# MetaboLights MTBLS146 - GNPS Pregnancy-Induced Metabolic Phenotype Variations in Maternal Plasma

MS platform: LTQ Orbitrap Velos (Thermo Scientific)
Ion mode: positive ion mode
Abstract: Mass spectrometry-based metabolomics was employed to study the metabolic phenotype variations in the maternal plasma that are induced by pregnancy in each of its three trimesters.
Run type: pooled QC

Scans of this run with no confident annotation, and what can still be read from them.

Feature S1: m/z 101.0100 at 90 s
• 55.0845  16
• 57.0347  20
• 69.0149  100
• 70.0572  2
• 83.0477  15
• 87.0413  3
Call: Reads as inorganic or metal-containing ion. A better scan would help confirm this. Estimated probability 0.78.

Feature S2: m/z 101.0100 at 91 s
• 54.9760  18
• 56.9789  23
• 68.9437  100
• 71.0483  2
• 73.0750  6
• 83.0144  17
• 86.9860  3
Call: Reads as inorganic or metal-containing ion. Estimated probability 0.65.

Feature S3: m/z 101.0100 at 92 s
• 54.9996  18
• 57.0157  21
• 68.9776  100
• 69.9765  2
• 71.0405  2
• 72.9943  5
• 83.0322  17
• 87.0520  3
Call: Reads as inorganic or metal-containing ion. A better scan would help confirm this. Estimated probability 0.78.

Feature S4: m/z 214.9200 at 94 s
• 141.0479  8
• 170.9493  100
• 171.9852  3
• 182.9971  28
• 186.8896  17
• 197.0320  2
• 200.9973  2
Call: Reads as inorganic or metal-containing ion. Estimated probability 0.80.

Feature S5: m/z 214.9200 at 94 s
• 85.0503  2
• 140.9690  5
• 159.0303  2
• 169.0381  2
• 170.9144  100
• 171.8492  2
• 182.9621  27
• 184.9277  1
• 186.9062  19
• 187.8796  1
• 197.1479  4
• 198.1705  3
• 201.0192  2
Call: Reads as inorganic or metal-containing ion. Estimated probability 0.80.

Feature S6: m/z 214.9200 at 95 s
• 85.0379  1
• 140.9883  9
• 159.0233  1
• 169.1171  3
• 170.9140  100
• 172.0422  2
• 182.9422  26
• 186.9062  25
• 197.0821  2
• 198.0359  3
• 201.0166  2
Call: Reads as inorganic or metal-containing ion. A better scan would help confirm this. Estimated probability 0.78.

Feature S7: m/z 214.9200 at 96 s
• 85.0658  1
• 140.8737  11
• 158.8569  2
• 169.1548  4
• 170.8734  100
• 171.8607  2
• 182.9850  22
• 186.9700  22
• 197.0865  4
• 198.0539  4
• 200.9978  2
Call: Reads as inorganic or metal-containing ion. Estimated probability 0.65.

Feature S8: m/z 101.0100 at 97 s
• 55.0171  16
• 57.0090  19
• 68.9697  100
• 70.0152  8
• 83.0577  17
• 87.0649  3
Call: Reads as inorganic or metal-containing ion. A better scan would help confirm this. Estimated probability 0.78.

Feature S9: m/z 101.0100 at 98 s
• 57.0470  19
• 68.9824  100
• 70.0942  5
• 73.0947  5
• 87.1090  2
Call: Reads as inorganic or metal-containing ion. A better scan would help confirm this. Estimated probability 0.78.

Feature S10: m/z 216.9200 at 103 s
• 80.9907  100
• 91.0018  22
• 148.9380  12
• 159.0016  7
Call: Reads as inorganic or metal-containing ion. A better scan would help confirm this. Estimated probability 0.78.

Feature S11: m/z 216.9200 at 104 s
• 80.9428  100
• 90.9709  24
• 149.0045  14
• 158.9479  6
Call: Reads as inorganic or metal-containing ion. Estimated probability 0.65.

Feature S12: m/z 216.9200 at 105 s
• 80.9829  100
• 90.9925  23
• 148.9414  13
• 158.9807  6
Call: Reads as inorganic or metal-containing ion. Estimated probability 0.80.

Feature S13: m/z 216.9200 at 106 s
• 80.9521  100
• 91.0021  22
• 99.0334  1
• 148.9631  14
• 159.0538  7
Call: Reads as inorganic or metal-containing ion. Estimated probability 0.80.

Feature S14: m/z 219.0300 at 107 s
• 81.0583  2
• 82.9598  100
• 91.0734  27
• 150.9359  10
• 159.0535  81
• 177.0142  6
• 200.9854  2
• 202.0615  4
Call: Reads as inorganic or metal-containing ion. A better scan would help confirm this. Estimated probability 0.78.

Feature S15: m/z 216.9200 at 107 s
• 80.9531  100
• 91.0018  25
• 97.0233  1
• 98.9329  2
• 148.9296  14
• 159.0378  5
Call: Reads as inorganic or metal-containing ion. A better scan would help confirm this. Estimated probability 0.78.

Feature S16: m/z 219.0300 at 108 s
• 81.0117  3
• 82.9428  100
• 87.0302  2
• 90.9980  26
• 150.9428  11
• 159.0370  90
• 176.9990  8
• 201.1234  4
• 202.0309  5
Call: Reads as inorganic or metal-containing ion. A better scan would help confirm this. Estimated probability 0.78.
